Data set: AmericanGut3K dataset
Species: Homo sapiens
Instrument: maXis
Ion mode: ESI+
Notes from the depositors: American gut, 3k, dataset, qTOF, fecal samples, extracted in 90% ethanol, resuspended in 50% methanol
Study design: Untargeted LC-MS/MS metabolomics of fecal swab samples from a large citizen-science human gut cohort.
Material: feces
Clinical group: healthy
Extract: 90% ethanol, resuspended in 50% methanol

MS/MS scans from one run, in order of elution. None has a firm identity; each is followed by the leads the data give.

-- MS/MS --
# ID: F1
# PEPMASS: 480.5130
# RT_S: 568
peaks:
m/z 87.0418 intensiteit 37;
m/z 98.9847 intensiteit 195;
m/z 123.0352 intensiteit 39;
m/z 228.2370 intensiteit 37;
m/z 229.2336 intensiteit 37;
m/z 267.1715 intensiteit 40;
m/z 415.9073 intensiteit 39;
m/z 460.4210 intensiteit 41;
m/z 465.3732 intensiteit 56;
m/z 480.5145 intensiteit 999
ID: Best ion formula, uncertain: C32H66NO+. A better scan would help confirm this.

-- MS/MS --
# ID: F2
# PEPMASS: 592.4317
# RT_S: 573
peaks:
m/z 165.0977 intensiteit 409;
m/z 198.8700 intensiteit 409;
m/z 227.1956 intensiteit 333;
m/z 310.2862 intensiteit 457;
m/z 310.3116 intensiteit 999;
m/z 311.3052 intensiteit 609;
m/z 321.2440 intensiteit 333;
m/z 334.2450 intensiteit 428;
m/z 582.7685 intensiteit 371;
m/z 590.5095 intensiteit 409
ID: Best ion formula, uncertain: C33H63KNO5+. Another ion of the same compound would help confirm this.

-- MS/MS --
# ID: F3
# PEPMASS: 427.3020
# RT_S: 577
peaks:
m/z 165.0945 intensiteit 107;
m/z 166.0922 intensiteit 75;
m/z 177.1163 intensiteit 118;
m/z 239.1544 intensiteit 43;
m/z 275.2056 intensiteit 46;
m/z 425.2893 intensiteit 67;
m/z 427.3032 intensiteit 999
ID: Best ion formula, uncertain: C22H44NaO6+. A better scan would help confirm this.

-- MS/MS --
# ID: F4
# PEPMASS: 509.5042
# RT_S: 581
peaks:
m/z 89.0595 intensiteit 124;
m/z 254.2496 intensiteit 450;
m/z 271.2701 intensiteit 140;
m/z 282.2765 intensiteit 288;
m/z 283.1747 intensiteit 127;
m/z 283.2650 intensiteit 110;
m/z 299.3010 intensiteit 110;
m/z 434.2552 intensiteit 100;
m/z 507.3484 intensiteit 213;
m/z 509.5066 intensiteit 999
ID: Best ion formula, uncertain: C32H65N2O2+. A better scan would help confirm this.

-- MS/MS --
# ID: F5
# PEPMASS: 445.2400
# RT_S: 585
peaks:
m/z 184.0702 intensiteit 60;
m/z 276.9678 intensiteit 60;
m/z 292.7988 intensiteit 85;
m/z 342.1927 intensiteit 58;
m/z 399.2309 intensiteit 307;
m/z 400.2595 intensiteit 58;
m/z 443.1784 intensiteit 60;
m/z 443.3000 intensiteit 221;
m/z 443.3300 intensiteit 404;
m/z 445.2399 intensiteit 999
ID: Best ion formula, uncertain: C27H30FN4O+. A better scan would help confirm this.

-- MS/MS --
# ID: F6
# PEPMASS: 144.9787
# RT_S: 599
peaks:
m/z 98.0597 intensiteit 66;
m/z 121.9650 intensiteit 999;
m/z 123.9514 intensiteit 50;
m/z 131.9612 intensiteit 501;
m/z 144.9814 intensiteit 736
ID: Likely inorganic or metal-containing ion. A better scan would help confirm this. (p = 0.56)

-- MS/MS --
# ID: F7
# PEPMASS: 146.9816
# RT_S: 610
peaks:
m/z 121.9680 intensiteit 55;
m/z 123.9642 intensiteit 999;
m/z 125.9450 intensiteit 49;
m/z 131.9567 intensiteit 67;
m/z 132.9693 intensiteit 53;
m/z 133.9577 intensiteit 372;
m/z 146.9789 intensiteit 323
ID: Likely inorganic or metal-containing ion. (p = 0.80)

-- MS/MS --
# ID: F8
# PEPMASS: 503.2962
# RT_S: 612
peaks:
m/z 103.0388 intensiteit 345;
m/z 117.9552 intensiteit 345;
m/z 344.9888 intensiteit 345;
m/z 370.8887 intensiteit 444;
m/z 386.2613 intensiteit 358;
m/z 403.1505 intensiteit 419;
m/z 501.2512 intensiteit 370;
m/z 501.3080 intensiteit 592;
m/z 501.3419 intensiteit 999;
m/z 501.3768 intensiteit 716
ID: Best ion formula, uncertain: C27H44NaO7+. A better scan would help confirm this.

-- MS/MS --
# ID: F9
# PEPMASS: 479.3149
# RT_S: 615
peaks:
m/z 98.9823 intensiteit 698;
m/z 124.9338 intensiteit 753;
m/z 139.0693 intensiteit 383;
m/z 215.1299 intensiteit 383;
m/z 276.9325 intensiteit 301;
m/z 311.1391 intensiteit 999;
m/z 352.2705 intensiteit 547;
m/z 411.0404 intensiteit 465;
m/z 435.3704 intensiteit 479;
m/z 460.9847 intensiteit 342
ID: Best ion formula, uncertain: C24H48O7P+. A better scan would help confirm this.

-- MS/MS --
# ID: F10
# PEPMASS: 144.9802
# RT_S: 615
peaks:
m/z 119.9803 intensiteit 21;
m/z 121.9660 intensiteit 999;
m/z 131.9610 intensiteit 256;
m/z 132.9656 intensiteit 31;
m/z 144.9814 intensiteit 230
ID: Likely inorganic or metal-containing ion. (p = 0.80)

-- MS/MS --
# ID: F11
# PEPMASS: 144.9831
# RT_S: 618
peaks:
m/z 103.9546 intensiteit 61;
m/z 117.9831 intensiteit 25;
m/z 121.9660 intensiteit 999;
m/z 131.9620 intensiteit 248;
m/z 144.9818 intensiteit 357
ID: Likely inorganic or metal-containing ion. (p = 0.80)

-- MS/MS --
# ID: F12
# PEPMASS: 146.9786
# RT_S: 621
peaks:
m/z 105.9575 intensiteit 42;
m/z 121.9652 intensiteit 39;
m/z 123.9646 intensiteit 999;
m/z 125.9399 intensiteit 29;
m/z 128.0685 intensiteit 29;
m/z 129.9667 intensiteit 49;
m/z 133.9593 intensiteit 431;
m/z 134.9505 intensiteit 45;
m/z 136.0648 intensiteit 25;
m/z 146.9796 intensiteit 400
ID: Likely inorganic or metal-containing ion. (p = 0.80)

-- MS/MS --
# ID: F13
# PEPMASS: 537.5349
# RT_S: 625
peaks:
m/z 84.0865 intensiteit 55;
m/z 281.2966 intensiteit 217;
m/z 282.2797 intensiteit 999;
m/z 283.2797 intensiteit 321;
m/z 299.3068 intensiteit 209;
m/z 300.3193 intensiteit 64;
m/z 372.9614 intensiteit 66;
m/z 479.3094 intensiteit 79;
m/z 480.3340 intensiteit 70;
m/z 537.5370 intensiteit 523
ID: [M+H]+ of C34H68N2O2; a weak lead is N-[2-(hexadecanoylamino)ethyl]hexadecanamide, CCCCCCCCCCCCCCCC(=O)NCCNC(=O)CCCCCCCCCCCCCCC or something close to it. Class: Fatty Acyls. (p = 0.65).
Possible structures for C34H68N2O2 [M+H]+ (probability): N-[2-(hexadecanoylamino)ethyl]hexadecanamide, CCCCCCCCCCCCCCCC(=O)NCCNC(=O)CCCCCCCCCCCCCCC (65%); other (35%)
Assigned peaks: 282.2797: C18H36NO+; 299.3068: C18H39N2O+; 537.5370: C34H69N2O2+ precursor

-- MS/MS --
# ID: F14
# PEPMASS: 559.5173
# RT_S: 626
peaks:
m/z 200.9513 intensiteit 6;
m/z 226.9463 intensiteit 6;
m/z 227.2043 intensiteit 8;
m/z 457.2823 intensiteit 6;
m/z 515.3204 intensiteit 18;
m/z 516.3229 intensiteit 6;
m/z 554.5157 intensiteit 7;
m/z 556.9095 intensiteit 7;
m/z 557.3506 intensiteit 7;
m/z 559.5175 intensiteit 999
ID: Best ion formula, uncertain: C34H68N2NaO2+. Another ion of the same compound would help confirm this.
